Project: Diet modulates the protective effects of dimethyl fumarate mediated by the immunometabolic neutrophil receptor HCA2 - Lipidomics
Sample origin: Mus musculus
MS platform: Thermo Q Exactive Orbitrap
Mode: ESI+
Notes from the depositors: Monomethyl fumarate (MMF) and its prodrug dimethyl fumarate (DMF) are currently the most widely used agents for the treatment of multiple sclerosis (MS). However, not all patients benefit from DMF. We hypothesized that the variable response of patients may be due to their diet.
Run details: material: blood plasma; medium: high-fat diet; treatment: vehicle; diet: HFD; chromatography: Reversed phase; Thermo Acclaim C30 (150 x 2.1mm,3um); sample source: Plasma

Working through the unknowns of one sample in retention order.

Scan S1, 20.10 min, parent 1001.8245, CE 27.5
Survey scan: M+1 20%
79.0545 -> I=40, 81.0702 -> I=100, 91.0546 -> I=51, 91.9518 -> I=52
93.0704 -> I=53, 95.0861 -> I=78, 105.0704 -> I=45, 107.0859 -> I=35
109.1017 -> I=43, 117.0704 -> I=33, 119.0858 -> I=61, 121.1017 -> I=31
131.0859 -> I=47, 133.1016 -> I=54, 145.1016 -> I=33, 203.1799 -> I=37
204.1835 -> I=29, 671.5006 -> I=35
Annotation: Ion formula probably C64H109N2O6+. Another ion of the same compound would help confirm this. Estimated probability 0.73.
Peak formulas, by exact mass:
- m/z 79.0545 C6H7+
- m/z 81.0702 C6H9+
- m/z 91.0546 C7H7+
- m/z 93.0704 C7H9+
- m/z 95.0861 C7H11+
- m/z 105.0704 C8H9+
- m/z 107.0859 C8H11+
- m/z 109.1017 C8H13+
- m/z 117.0704 C9H9+
- m/z 119.0858 C9H11+
- m/z 121.1017 C9H13+
- m/z 131.0859 C10H11+
- m/z 133.1016 C10H13+
- m/z 145.1016 C11H13+
- m/z 203.1799 C15H23+

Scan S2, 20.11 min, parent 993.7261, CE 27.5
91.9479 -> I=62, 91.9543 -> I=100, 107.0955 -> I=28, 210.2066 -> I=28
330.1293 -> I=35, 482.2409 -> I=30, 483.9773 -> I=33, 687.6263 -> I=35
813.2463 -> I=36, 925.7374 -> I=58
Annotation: Ion formula probably C63H102KO6+. Another ion of the same compound would help confirm this. Much of the strong signal is not assigned to this ion.

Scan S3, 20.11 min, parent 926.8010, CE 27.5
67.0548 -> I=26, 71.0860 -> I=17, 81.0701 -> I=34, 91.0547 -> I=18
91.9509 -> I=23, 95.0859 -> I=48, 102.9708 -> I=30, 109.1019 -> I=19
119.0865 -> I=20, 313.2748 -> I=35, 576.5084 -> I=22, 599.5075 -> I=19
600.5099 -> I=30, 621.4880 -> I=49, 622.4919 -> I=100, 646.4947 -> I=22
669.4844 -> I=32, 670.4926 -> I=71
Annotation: Ion formula probably C59H106NO6+. What was isolated is the M+2 isotope of that ion. Estimated probability 0.82. The spectrum may be mixed.

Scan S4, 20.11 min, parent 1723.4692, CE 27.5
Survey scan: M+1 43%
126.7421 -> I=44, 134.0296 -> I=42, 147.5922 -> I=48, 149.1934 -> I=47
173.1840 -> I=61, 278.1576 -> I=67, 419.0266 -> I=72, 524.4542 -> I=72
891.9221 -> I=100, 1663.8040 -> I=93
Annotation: Ion formula probably C110H196NO12+. Another ion of the same compound would help confirm this. Much of the strong signal is not assigned to this ion.

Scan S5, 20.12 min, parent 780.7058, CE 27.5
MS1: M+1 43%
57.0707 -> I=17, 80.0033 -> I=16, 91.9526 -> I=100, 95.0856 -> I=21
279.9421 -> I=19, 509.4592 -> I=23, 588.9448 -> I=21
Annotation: The ion is C48H94NO6+. This scan alone may not settle the call. Much of the strong signal is not assigned to this ion.

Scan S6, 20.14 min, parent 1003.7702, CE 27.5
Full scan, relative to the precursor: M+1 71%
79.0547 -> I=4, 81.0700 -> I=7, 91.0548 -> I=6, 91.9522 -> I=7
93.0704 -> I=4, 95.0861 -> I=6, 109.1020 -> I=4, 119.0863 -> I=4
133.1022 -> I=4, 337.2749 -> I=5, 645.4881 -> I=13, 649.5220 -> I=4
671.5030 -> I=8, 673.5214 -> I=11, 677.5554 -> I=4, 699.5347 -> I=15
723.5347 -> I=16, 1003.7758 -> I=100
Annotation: Ion formula probably C65H104NaO6+.
Peak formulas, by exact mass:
- m/z 79.0547 C6H7+
- m/z 81.0700 C6H9+
- m/z 91.0548 C7H7+
- m/z 93.0704 C7H9+
- m/z 95.0861 C7H11+
- m/z 109.1020 C8H13+
- m/z 119.0863 C9H11+
- m/z 133.1022 C10H13+
- m/z 1003.7758 C65H104NaO6+ precursor

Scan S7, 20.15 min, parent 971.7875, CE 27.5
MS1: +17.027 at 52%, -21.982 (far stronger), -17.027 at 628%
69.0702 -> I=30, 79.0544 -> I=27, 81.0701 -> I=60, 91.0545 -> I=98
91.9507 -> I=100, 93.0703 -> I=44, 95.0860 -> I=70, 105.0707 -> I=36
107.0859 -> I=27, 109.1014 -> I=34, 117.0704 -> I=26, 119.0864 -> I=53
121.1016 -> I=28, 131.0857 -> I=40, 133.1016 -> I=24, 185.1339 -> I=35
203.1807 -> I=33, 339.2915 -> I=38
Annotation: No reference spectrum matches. No formula scored well. Small ions: 133.1016 C10H13+, 131.0857 C10H11+, 121.1016 C9H13+, 119.0864 C9H11+, 117.0704 C9H9+, 109.1014 C8H13+, 107.0859 C8H11+, 105.0707 C8H9+, 95.0860 C7H11+, 93.0703 C7H9+, 91.0545 C7H7+, 81.0701 C6H9+, 79.0544 C6H7+, 69.0702 C5H9+. Often a marker: 91.0545 (benzyl or tropylium); isomers are possible.

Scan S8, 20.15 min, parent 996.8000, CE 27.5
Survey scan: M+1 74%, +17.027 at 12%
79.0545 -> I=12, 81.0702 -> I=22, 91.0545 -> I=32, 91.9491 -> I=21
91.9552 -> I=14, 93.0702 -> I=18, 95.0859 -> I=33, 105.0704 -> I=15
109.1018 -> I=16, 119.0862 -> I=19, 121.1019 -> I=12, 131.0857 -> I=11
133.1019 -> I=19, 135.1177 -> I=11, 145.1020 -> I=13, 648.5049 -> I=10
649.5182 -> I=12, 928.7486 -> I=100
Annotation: Ion formula probably C65H106NO6+. Estimated probability 0.88.
Peak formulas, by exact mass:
- m/z 79.0545 C6H7+
- m/z 81.0702 C6H9+
- m/z 91.0545 C7H7+
- m/z 93.0702 C7H9+
- m/z 95.0859 C7H11+
- m/z 105.0704 C8H9+
- m/z 109.1018 C8H13+
- m/z 119.0862 C9H11+
- m/z 121.1019 C9H13+
- m/z 131.0857 C10H11+
- m/z 133.1019 C10H13+
- m/z 135.1177 C10H15+
- m/z 145.1020 C11H13+
- m/z 648.5049 C42H66NO4+
- m/z 649.5182 C43H69O4+
- m/z 928.7486 C60H98NO6+
